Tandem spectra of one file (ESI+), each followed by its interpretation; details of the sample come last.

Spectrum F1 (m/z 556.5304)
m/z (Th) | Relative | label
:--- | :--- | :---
556.530 | 1.000 | precursor
554.518 | 0.072 | 
540.529 | 0.027 | 
539.520 | 0.155 | 
538.518 | 0.396 | C34H68NO3+ (H2O lost)
537.514 | 0.029 | 
536.500 | 0.113 | 
521.515 | 0.047 | 
520.508 | 0.061 | C34H66NO2+ (2 H2O lost)
326.308 | 0.017 | 
312.292 | 0.018 | 
308.300 | 0.016 | 
302.304 | 0.030 | C18H40NO2+
298.304 | 0.017 | 
285.295 | 0.026 | 
284.293 | 0.184 | C18H38NO+
270.281 | 0.042 | 
270.242 | 0.016 | C16H32NO2+
267.286 | 0.027 | 
267.236 | 0.015 | 
266.285 | 0.100 | C18H36N+
254.280 | 0.022 | 
254.250 | 0.026 | 
253.211 | 0.023 | 
252.267 | 0.016 | C17H34N+
237.218 | 0.016 | C16H29O+
137.133 | 0.019 | C10H17+
124.083 | 0.021 | 
Which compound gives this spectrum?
Probably Cer 34:0;O3, C34H69NO4, as [M+H]+. Confidence 0.83. Elutes at 560 s.

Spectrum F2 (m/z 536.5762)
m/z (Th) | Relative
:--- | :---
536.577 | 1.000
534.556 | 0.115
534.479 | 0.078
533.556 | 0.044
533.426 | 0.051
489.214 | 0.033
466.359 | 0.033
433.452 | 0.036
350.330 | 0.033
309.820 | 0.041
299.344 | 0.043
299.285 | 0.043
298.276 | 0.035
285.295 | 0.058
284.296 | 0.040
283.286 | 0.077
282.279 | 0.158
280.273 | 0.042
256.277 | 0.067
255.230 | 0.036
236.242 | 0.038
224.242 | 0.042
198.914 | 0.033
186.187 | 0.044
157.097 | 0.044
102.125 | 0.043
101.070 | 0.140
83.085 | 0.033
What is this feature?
Best ion formula, uncertain: C36H74NO+. Elutes at 561 s.

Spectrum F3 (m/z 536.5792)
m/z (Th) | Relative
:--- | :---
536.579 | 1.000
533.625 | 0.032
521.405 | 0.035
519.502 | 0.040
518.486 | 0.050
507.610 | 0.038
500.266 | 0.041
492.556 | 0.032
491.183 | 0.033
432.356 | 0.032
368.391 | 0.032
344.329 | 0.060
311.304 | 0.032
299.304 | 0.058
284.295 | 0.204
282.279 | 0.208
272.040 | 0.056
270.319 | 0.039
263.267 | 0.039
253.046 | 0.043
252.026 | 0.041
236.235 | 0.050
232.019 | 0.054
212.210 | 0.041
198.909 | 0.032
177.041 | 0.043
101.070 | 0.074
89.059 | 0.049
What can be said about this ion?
By mass alone: 101.070 C4H9N2O+, 89.059 C4H9O2+. Formula: undetermined. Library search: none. Elutes at 562 s.

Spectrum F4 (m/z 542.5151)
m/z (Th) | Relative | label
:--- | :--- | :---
542.511 | 0.676 | precursor
540.538 | 0.099 | 
539.587 | 0.119 | 
526.509 | 0.081 | 
525.509 | 0.313 | 
524.504 | 1.000 | C33H66NO3+ (H2O lost)
517.304 | 0.066 | 
507.492 | 0.078 | 
506.494 | 0.074 | 
312.259 | 0.090 | 
298.248 | 0.057 | 
284.304 | 0.116 | 
274.041 | 0.106 | 
273.256 | 0.061 | C20H33+
272.259 | 0.173 | 
271.287 | 0.111 | 
270.276 | 0.436 | 
252.268 | 0.190 | C17H34N+
239.012 | 0.067 | 
237.087 | 0.062 | 
235.005 | 0.092 | 
234.026 | 0.086 | 
232.035 | 0.057 | 
165.159 | 0.057 | 
139.116 | 0.080 | 
128.106 | 0.069 | C7H14NO+
123.113 | 0.100 | 
111.117 | 0.059 | C8H15+
Which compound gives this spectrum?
Probably Cer 33:0;O3, C33H67NO4, as [M+H]+. Confidence 0.75. Elutes at 563 s.

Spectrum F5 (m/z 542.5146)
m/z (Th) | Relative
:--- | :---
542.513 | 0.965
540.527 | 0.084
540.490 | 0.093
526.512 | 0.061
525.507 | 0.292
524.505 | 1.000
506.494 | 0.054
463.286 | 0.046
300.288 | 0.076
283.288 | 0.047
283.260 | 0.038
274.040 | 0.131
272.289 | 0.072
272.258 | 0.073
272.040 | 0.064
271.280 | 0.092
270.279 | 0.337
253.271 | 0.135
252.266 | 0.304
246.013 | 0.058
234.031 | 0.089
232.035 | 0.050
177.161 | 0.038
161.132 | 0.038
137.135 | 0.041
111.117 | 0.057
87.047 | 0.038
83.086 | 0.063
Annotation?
Composition C33H68NO4+; not identified further. Elutes at 563 s.

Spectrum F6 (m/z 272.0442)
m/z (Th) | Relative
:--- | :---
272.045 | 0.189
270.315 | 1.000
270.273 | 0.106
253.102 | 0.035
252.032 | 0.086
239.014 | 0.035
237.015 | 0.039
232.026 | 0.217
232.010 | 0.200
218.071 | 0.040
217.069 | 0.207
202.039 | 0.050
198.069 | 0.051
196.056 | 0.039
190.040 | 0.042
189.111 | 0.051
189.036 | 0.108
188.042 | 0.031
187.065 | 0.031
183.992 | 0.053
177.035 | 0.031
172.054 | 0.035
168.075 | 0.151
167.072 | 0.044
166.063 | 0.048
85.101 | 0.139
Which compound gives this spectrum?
Best ion formula, uncertain: C13H10ClF3N+. Elutes at 563 s.

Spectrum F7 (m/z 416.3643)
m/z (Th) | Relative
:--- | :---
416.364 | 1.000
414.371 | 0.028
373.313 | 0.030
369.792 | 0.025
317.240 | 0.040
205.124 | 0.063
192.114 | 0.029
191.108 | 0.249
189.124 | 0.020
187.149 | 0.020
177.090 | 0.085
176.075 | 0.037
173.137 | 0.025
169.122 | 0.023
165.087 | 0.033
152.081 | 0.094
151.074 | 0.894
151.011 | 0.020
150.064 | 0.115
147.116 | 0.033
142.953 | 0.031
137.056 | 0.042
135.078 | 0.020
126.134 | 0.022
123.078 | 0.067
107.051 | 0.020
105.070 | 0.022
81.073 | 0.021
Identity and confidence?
Candidate ion formulas, none certain: C24H51NO2P+ 0.09. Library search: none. Elutes at 564 s.

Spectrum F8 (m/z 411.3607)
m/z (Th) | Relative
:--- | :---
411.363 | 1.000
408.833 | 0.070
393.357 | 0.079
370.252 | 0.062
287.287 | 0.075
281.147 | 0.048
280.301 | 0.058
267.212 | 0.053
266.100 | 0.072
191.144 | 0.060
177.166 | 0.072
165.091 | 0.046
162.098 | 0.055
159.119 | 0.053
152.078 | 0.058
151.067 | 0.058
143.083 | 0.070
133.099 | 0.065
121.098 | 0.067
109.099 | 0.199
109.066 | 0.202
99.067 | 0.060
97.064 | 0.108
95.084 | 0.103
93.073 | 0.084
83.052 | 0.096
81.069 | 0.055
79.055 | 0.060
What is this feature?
Best ion formula, uncertain: C29H47O+. This scan alone may not settle the call. Elutes at 565 s.

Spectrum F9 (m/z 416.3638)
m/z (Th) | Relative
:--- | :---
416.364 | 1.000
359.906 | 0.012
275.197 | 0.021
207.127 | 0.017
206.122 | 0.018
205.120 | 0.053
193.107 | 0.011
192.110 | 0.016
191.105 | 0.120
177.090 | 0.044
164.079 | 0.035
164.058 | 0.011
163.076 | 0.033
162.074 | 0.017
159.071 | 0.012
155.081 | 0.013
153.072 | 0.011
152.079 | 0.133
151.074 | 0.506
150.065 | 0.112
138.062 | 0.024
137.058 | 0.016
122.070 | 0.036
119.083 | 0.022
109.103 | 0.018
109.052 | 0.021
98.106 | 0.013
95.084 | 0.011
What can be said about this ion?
Candidate ion formulas, none certain: C24H51NO2P+ 0.09. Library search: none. Elutes at 566 s.

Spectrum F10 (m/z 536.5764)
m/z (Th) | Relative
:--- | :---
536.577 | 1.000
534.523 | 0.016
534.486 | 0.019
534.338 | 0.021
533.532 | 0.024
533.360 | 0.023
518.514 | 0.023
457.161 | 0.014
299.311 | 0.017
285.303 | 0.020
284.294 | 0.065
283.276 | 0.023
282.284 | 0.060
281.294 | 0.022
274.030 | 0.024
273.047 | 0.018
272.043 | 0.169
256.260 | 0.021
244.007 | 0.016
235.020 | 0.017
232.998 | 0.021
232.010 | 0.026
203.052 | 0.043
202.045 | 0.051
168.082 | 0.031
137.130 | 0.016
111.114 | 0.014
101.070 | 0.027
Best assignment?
Best ion formula, uncertain: C36H74NO+. This scan alone may not settle the call. Elutes at 567 s.

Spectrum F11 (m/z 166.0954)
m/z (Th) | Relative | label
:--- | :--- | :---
166.097 | 1.000 | precursor
148.087 | 0.062 | C8H10N3+ (H2O lost)
138.102 | 0.030 | C7H12N3+ (CO lost)
127.085 | 0.041 | C6H11N2O+ (C2HN lost)
127.038 | 0.033 | 
125.087 | 0.029 | 
124.086 | 0.638 | C6H10N3+ (C2H2O lost)
124.036 | 0.036 | 
84.046 | 0.030 | 
83.061 | 0.030 | C4H7N2+ (C4H5NO lost)
Which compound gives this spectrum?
Ion C8H12N3O+, likely [M+H]+ of C8H11N3O; structure open. Confidence 0.87. Elutes at 568 s.
Chance of each structure for C8H11N3O [M+H]+: CC(=O)Nc1ccc(C)c(N)n1 (in silico): 8% | CC(=O)Nc1cc(C)cc(N)n1 (in silico): 4% | CC(=O)Nc1nc(N)ccc1C (in silico): 3% | other: 85%

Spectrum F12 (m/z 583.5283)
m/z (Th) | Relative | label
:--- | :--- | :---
565.523 | 0.026 | 
547.502 | 0.040 | C36H67O3+ (2 H2O lost)
529.499 | 0.037 | 
301.264 | 0.051 | 
300.256 | 0.246 | 
299.257 | 1.000 | C18H35O3+
284.267 | 0.105 | 
283.263 | 0.480 | C18H35O2+
282.251 | 0.025 | 
281.246 | 0.109 | C18H33O2+
266.255 | 0.086 | 
265.252 | 0.271 | C18H33O+
253.258 | 0.033 | 
247.244 | 0.047 | 
245.221 | 0.031 | 
213.180 | 0.024 | 
209.183 | 0.038 | 
185.154 | 0.029 | 
179.182 | 0.025 | 
167.140 | 0.041 | 
149.132 | 0.027 | 
143.103 | 0.030 | 
141.125 | 0.095 | 
135.117 | 0.027 | 
121.094 | 0.031 | 
111.115 | 0.030 | 
97.099 | 0.026 | 
81.069 | 0.026 | 
Annotation?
Ion C36H71O5+, likely [M+H]+ of C36H70O5; structure open. This scan alone may not settle the call. Confidence 0.77. Elutes at 570 s.
Chance of each structure for C36H70O5 [M+H]+: 12-(7-hydroxyoctadecanoyloxy)octadecanoic acid, CCCCCCCCCCCC(O)CCCCCC(=O)OC(CCCCCC)CCCCCCCCCCC(=O)O: 30% | 12-(12-hydroxyoctadecanoyloxy)octadecanoic acid, CCCCCCC(O)CCCCCCCCCCC(=O)OC(CCCCCC)CCCCCCCCCCC(=O)O: 23% | 4-(12-hydroxyoctadecanoyloxy)octadecanoic acid, CCCCCCCCCCCCCCC(CCC(=O)O)OC(=O)CCCCCCCCCCC(O)CCCCCC: 3% | other: 44%

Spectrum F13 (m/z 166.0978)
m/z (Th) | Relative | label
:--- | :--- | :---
166.097 | 0.893 | precursor
148.089 | 0.049 | 
139.101 | 0.043 | 
125.084 | 0.072 | 
124.087 | 1.000 | C6H10N3+ (C2H2O lost)
109.076 | 0.043 | C6H9N2+ (C2H3NO lost)
Identity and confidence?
Best ion formula, uncertain: C8H12N3O+. This scan alone may not settle the call. Confidence 0.69. Elutes at 571 s.
Chance of each structure for C8H11N3O [M+H]+: N-(2,5-dimethylpyrimidin-4-yl)acetamide, CC(=O)Nc1nc(C)ncc1C (in silico): 5% | N-(2,6-dimethylpyrimidin-4-yl)acetamide, CC(=O)Nc1cc(C)nc(C)n1 (in silico): 4% | N-(4,6-dimethylpyrimidin-2-yl)acetamide, CC(=O)Nc1nc(C)cc(C)n1: 4% | other: 87%

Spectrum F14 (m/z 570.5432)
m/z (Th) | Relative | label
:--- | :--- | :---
570.546 | 1.000 | precursor
568.523 | 0.325 | 
554.537 | 0.123 | 
554.509 | 0.093 | C34H68NO4+ (CH4 lost)
553.538 | 0.287 | 
552.535 | 0.487 | C35H70NO3+ (H2O lost)
551.525 | 0.231 | 
550.515 | 0.276 | 
535.533 | 0.112 | 
534.529 | 0.170 | 
532.512 | 0.103 | 
530.389 | 0.073 | 
326.309 | 0.099 | 
308.289 | 0.123 | 
298.311 | 0.123 | 
286.273 | 0.082 | C17H36NO2+
284.294 | 0.282 | C18H38NO+
268.224 | 0.099 | C16H30NO2+
267.292 | 0.095 | 
267.230 | 0.136 | C17H31O2+
266.282 | 0.396 | C18H36N+
254.298 | 0.071 | 
198.147 | 0.086 | C11H20NO2+
157.124 | 0.116 | 
153.119 | 0.071 | 
143.091 | 0.088 | 
123.116 | 0.084 | C9H15+
95.085 | 0.075 | C7H11+
Annotation?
Ion C35H72NO4+, likely [M+H]+ of C35H71NO4; structure open. Confidence 0.94. Elutes at 572 s.

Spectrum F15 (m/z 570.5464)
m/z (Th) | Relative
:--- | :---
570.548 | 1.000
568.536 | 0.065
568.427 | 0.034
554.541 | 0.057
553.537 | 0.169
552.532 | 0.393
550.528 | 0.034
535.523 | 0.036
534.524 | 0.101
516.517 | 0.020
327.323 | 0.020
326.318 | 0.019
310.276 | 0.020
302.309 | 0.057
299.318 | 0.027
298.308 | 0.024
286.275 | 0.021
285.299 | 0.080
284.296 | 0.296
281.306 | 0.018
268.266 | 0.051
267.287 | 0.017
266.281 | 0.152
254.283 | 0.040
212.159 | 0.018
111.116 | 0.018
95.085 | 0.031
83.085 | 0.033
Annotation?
Losses from the precursor: H2O to 552.532, 2 H2O to 534.524. By mass alone: 95.085 C7H11+, 83.085 C6H11+. Formula: undetermined. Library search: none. Elutes at 574 s.

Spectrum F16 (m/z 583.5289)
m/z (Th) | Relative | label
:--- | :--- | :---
581.440 | 0.050 | 
580.525 | 0.038 | 
566.524 | 0.041 | 
564.546 | 0.046 | 
562.516 | 0.049 | 
548.111 | 0.046 | 
547.508 | 0.076 | C36H67O3+ (2 H2O lost)
545.543 | 0.038 | 
536.571 | 0.046 | 
508.508 | 0.048 | 
487.482 | 0.038 | 
327.268 | 0.038 | 
284.264 | 0.249 | 
283.262 | 1.000 | C18H35O2+
282.270 | 0.046 | 
266.254 | 0.141 | 
265.254 | 0.378 | 
247.241 | 0.065 | C18H31+
227.201 | 0.067 | 
209.197 | 0.049 | 
205.194 | 0.069 | C15H25+
196.178 | 0.038 | 
165.161 | 0.065 | 
163.149 | 0.039 | 
141.162 | 0.039 | 
140.151 | 0.039 | 
127.148 | 0.039 | 
97.098 | 0.073 | 
Annotation?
Composition C36H71O5+; not identified further. This scan alone may not settle the call. Confidence 0.96. Elutes at 574 s.
Chance of each structure for C36H70O5 [M+H]+: 12-(7-hydroxyoctadecanoyloxy)octadecanoic acid, CCCCCCCCCCCC(O)CCCCCC(=O)OC(CCCCCC)CCCCCCCCCCC(=O)O: 19% | 12-(12-hydroxyoctadecanoyloxy)octadecanoic acid, CCCCCCC(O)CCCCCCCCCCC(=O)OC(CCCCCC)CCCCCCCCCCC(=O)O: 10% | 4-(12-hydroxyoctadecanoyloxy)octadecanoic acid, CCCCCCCCCCCCCCC(CCC(=O)O)OC(=O)CCCCCCCCCCC(O)CCCCCC: 3% | other: 68%

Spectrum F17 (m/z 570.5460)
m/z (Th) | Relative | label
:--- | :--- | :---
570.545 | 1.000 | precursor
568.532 | 0.039 | 
568.416 | 0.017 | 
568.350 | 0.018 | 
567.329 | 0.019 | 
555.529 | 0.017 | 
554.553 | 0.044 | 
553.538 | 0.145 | 
552.536 | 0.410 | C35H70NO3+ (H2O lost)
552.437 | 0.014 | 
551.530 | 0.033 | 
550.516 | 0.102 | 
535.535 | 0.020 | 
534.521 | 0.060 | C35H68NO2+ (2 H2O lost)
303.305 | 0.023 | C22H39+
302.312 | 0.036 | 
285.298 | 0.080 | 
284.295 | 0.240 | C18H38NO+
280.303 | 0.018 | 
268.263 | 0.037 | C17H34NO+
266.282 | 0.090 | C18H36N+
254.286 | 0.015 | 
227.204 | 0.017 | 
123.119 | 0.026 | 
114.092 | 0.022 | C6H12NO+
111.118 | 0.013 | 
95.085 | 0.018 | C7H11+
81.069 | 0.024 | C6H9+
Which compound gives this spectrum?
Ion C35H72NO4+, likely [M+H]+ of C35H71NO4; structure open. Confidence 0.95. Elutes at 574 s.

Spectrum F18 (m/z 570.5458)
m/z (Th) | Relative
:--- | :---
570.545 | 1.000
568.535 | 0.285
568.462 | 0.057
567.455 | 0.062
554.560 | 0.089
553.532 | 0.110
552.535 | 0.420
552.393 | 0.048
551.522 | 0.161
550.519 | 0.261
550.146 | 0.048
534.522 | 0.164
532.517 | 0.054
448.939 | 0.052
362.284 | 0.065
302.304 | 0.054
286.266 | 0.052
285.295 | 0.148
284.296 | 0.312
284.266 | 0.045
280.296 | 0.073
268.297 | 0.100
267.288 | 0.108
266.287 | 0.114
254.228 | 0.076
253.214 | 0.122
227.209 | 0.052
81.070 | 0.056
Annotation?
Composition C35H72NO4+; not identified further. This scan alone may not settle the call. Elutes at 575 s.

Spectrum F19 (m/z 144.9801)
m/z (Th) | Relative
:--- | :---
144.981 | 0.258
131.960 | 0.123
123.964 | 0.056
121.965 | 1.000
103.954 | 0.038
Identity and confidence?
Likely inorganic or metal-containing ion. Confidence 0.80. Elutes at 576 s.

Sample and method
Organism or sample type: Homo sapiens
Instrument: maXis
Preparation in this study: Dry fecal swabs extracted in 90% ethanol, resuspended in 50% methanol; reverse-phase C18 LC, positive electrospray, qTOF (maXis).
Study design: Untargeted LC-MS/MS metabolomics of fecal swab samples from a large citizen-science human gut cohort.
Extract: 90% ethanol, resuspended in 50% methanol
Material: feces
Clinical group: healthy
Title: AmericanGut3K dataset
